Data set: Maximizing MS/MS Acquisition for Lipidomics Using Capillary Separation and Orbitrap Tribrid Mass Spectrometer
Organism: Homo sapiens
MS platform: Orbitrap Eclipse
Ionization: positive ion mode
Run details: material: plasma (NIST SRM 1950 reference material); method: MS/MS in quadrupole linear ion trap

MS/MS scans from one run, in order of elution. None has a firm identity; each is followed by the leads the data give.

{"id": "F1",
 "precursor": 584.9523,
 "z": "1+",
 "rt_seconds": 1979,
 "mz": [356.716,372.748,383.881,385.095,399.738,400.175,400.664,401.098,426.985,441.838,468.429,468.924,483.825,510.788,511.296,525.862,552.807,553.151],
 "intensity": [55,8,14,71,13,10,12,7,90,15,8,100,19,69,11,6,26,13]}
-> Likely inorganic or metal-containing ion. (p = 0.65)

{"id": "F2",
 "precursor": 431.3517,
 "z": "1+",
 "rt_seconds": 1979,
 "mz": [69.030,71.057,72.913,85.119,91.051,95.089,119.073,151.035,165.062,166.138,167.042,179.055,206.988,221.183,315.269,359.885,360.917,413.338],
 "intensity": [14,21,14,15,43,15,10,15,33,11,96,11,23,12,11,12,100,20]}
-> Ion formula probably C28H47O3+. Much of the strong signal is not assigned to this ion.

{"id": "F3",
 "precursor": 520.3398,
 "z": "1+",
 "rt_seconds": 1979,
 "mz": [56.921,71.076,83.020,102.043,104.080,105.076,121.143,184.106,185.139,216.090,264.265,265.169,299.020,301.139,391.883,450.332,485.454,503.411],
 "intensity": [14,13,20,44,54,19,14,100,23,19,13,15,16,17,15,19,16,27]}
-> Composition C26H51NO7P+; not identified further. This scan alone may not settle the call. Much of the strong signal is not assigned to this ion.

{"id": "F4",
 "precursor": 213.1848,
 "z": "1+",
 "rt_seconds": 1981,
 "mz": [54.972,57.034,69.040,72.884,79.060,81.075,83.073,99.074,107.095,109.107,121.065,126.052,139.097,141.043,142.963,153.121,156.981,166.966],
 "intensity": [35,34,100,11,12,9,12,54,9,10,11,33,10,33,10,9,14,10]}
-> Ion formula probably C13H25O2+. Much of the strong signal is not assigned to this ion.

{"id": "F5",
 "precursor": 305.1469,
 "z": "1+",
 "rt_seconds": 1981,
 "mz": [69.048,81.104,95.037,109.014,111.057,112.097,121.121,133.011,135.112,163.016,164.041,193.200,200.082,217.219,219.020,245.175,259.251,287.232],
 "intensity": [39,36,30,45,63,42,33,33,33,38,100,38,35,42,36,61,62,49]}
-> Ion formula probably C14H22N2NaO4+. Another ion of the same compound would help confirm this. Much of the strong signal is not assigned to this ion.

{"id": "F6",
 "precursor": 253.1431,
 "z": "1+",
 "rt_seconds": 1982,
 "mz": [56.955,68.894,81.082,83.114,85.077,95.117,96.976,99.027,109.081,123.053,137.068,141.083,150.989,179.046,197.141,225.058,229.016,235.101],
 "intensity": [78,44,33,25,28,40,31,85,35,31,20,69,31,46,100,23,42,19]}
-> No confident formula. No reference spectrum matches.

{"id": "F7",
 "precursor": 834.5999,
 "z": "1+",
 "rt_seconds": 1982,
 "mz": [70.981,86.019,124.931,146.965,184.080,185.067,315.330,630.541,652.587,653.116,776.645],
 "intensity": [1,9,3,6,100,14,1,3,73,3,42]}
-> Ion formula probably C48H85NO8P+.

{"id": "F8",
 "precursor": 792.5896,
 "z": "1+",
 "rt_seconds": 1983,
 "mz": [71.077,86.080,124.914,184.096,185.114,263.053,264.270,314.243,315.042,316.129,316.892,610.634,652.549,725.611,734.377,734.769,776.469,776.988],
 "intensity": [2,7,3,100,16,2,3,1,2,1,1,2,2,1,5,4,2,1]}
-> Likely formula C46H82NO7P ([M+H]+, ion C46H83NO7P+). Class: Glycerophospholipids. This scan alone may not settle the call. (p = 0.86).
Peaks:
- 184.096: C9H14NO3+

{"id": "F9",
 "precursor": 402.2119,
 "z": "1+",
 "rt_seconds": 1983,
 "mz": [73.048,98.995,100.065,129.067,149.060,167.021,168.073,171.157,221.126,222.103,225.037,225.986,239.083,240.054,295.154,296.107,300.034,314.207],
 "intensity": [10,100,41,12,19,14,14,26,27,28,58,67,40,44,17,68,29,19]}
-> Likely siloxane background ion. This scan alone may not settle the call. (p = 0.93)

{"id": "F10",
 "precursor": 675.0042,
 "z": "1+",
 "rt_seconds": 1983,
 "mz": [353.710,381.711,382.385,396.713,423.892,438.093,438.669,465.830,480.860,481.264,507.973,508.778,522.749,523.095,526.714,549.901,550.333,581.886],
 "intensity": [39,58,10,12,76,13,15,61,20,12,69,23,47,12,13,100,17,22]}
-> Likely inorganic or metal-containing ion. (p = 0.65)

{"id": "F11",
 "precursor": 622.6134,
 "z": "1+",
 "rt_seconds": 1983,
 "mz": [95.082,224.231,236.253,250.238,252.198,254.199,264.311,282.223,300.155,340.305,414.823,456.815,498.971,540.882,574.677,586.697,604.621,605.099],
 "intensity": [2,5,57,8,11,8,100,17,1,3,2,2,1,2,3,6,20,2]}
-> Ion formula probably C40H80NO3+. Much of the strong signal is not assigned to this ion.

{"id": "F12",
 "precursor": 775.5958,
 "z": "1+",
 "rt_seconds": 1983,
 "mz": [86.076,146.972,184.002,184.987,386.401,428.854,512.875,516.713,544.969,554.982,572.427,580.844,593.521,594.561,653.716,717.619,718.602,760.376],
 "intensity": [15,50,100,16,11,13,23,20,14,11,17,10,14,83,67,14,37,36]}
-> Likely the lipid PC 34:2 (C42H80NO8P, [M+NH4]+). (p = 0.90).
Peaks:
- 594.561: C41H72NO+ loss of CH12NO7P
- 572.427: C28H63NO8P+
- 184.987: C6H4NO4P+•
- 146.972: C3H2NO4P+•

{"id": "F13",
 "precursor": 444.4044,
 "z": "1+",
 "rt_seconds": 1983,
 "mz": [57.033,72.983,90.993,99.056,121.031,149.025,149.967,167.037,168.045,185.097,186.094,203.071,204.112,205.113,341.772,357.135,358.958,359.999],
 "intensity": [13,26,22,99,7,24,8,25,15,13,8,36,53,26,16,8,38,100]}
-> Ion formula probably C26H54NO4+. Much of the strong signal is not assigned to this ion.

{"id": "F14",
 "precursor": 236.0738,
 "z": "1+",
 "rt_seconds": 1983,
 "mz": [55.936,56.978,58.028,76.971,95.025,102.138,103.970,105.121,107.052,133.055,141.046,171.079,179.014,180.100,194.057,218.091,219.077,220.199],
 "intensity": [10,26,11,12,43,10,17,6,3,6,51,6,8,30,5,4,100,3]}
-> Composition C12H14NO2S+; not identified further. This scan alone may not settle the call. Much of the strong signal is not assigned to this ion.

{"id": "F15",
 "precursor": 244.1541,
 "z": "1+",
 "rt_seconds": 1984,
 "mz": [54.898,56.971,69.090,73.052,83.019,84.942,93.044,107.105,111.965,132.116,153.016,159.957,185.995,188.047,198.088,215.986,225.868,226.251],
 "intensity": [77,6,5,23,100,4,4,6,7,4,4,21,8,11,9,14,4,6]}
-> Ion formula probably C12H22NO4+. Much of the strong signal is not assigned to this ion.
